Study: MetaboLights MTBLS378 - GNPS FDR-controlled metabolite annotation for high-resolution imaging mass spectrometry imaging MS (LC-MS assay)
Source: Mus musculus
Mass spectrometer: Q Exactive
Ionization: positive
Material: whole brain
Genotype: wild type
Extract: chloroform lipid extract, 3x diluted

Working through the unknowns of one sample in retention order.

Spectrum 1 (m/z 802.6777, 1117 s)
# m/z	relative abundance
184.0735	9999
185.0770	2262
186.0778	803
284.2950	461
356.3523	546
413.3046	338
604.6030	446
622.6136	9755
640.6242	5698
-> Neutral losses: C6H10O5 to 640.6242, C6H12O6 to 622.6136.

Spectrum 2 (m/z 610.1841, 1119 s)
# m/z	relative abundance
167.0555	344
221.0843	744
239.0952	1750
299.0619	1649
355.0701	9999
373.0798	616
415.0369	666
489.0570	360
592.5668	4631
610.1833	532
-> Likely siloxane background ion. Estimated probability 0.95.

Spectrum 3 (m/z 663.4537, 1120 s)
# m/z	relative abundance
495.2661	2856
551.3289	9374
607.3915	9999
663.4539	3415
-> Likely Tris(2,4-di-tert-butylphenyl)phosphate, CC(C)(C)c1ccc(OP(=O)(Oc2ccc(C(C)(C)C)cc2C(C)(C)C)Oc2ccc(C(C)(C)C)cc2C(C)(C)C)c(C(C)(C)C)c1 (C42H63O4P, [M+H]+). Class: Organic phosphoric acids and derivatives. Estimated probability 0.78.
Ranked candidates for C42H63O4P [M+H]+: Tris(2,4-di-tert-butylphenyl)phosphate, CC(C)(C)c1ccc(OP(=O)(Oc2ccc(C(C)(C)C)cc2C(C)(C)C)Oc2ccc(C(C)(C)C)cc2C(C)(C)C)c(C(C)(C)C)c1 0.78 | something else 0.22
Fragment ions: 663.4539 = precursor | 607.3915 = C38H56O4P+ | 551.3289 = C34H48O4P+ | 495.2661 = C30H40O4P+

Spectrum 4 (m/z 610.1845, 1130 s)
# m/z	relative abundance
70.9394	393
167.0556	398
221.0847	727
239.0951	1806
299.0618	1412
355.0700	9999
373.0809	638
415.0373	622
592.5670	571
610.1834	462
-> Likely siloxane background ion. Estimated probability 0.95.

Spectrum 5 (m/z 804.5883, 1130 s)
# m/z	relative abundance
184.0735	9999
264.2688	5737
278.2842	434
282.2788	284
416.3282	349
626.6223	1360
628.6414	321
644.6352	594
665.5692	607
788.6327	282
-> Ion formula C47H83NO7P+; adduct and structure open. Class: Glycerophospholipids. A better scan would help confirm this. Estimated probability 0.90.
Fragment ions: 626.6223 = C43H80NO+ | 278.2842 = C19H36N+ | 264.2688 = C18H34N+

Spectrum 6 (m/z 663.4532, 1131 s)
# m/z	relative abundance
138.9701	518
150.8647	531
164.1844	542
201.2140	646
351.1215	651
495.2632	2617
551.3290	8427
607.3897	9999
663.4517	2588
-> Likely Tris(2,4-di-tert-butylphenyl)phosphate, CC(C)(C)c1ccc(OP(=O)(Oc2ccc(C(C)(C)C)cc2C(C)(C)C)Oc2ccc(C(C)(C)C)cc2C(C)(C)C)c(C(C)(C)C)c1 (C42H63O4P, [M+H]+). Estimated probability 0.77.
Ranked candidates for C42H63O4P [M+H]+: Tris(2,4-di-tert-butylphenyl)phosphate, CC(C)(C)c1ccc(OP(=O)(Oc2ccc(C(C)(C)C)cc2C(C)(C)C)Oc2ccc(C(C)(C)C)cc2C(C)(C)C)c(C(C)(C)C)c1 0.77 | something else 0.23
Fragment ions: 663.4517 = precursor | 607.3897 = C38H56O4P+ | 551.3290 = C34H48O4P+

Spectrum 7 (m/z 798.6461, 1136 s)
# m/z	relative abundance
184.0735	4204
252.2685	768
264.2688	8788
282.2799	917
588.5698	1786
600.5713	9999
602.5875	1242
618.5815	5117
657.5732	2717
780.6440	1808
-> Neutral losses: C6H12O6 to 618.5815. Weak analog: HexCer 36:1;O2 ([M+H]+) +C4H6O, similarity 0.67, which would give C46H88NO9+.

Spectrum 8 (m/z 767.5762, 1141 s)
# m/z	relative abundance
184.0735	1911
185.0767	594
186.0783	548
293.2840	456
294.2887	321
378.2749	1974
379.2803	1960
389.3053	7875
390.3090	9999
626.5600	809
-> Tentative composition C44H81NO7P+. The selected precursor is its M+1 isotope peak.

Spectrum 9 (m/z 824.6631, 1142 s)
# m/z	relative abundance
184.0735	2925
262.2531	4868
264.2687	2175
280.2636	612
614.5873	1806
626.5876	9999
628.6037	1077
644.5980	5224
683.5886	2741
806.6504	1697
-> Ion C48H90NO9+, likely [M+H]+ of C48H89NO9; structure open. Class: Sphingolipids. A better scan would help confirm this. Estimated probability 0.84.
Fragment ions: 806.6504 = C48H88NO8+ | 644.5980 = C42H78NO3+ | 628.6037 = C42H78NO2+ | 626.5876 = C42H76NO2+ | 614.5873 = C41H76NO2+ | 280.2636 = C18H34NO+ | 264.2687 = C18H34N+ | 262.2531 = C18H32N+

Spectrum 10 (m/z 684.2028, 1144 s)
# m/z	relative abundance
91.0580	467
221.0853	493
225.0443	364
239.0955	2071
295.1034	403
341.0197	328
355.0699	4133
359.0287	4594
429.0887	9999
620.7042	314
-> Likely siloxane background ion. Estimated probability 0.95.

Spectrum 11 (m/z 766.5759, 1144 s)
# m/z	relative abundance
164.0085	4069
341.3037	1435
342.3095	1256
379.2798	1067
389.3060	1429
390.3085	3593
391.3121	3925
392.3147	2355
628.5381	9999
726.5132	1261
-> Tentative composition C44H81NO7P+.

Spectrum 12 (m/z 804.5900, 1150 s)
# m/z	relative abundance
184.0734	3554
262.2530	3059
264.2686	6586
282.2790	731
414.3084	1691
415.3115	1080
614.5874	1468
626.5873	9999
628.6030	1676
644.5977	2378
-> Tentative composition C47H83NO7P+. Another ion of the same compound would help confirm this. Estimated probability 0.82.
Fragment ions: 644.5977 = C42H78NO3+ | 628.6030 = C42H78NO2+ | 626.5873 = C42H76NO2+ | 614.5874 = C41H76NO2+ | 282.2790 = C18H36NO+ | 264.2686 = C18H34N+ | 262.2530 = C18H32N+

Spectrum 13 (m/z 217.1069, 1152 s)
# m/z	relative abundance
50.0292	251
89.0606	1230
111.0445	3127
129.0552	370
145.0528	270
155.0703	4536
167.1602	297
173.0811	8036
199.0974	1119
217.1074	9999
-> Tentatively Lactone G (AA-DEG), O=C1CCCCC(=O)OCCOCCO1 (C10H16O5, [M+H]+). A better scan would help confirm this. Estimated probability 0.57.
Ranked candidates for C10H16O5 [M+H]+: Lactone G (AA-DEG), O=C1CCCCC(=O)OCCOCCO1 0.57 | something else 0.43
Fragment ions: 217.1074 = precursor | 199.0974 = C10H15O4+ | 173.0811 = C8H13O4+ | 155.0703 = C8H11O3+ | 129.0552 = C6H9O3+ | 111.0445 = C6H7O2+ | 89.0606 = C4H9O2+

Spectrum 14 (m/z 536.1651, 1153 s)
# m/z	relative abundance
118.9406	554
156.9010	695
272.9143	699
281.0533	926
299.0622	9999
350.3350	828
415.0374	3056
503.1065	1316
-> Likely siloxane background ion. Estimated probability 0.95.

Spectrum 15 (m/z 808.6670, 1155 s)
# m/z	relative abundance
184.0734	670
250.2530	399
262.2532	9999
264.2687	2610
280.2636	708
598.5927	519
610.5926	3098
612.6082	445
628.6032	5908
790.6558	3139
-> Tentatively the lipid HexCer 42:3;O2 (C48H89NO8, [M+H]+). Estimated probability 0.65.
Fragment ions: 790.6558 = C48H88NO7+ | 628.6032 = C42H78NO2+ | 612.6082 = C42H78NO+ | 610.5926 = C42H76NO+ | 598.5927 = C41H76NO+ | 280.2636 = C18H34NO+ | 264.2687 = C18H34N+ | 262.2532 = C18H32N+
